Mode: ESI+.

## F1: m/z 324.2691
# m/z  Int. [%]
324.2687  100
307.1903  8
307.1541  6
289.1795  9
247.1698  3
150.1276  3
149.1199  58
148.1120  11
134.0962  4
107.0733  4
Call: Formula candidates: C23H34N+ (49% of fragment height). Assuming C23H34N+: fragment formulas: 150.1276 C10H16N+, 148.1120 C10H14N+, 134.0962 C9H12N+. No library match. RT = 7.1 min

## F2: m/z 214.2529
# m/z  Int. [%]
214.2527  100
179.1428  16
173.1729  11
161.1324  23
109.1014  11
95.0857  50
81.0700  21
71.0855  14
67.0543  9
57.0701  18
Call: Best ion formula, uncertain: C14H32N+. RT = 7.1 min

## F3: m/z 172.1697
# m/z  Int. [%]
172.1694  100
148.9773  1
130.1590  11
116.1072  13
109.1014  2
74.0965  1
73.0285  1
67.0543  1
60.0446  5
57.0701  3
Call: [M+H]+ of C10H21NO, probably N,N-Dibutylacetamide, CCCCN(CCCC)C(C)=O. RT = 7.2 min.
Assigned peaks: 172.1694: C10H22NO+ precursor | 130.1590: C8H20N+ loss of C2H2O | 116.1072: C6H14NO+ (*N(CCCC)C(C)=O) | 109.1014: C8H13+ loss of C2H9NO | 74.0965: C4H12N+ loss of C6H10O | 67.0543: C5H7+ | 60.0446: C2H6NO+ | 57.0701: C4H9+ (*CCCC)
Ranked candidates for C10H21NO [M+H]+: N,N-Dibutylacetamide, CCCCN(CCCC)C(C)=O 0.71 | something else 0.29

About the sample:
Source given for the study: environmental samples
MS platform: Q Exactive
Preparation in this study: Seawater (200 L) filtered, acidified, solid phase extracted (PPL), eluted; analysed by LC-MS/MS in positive mode, data-dependent acquisition, Q Exactive.
This injection: setting: pier surface seawater; method: positive mode, MS2 DDA, Q Exactive; material: surface seawater dissolved organic matter; extract: solid phase extraction (PPL)
Study: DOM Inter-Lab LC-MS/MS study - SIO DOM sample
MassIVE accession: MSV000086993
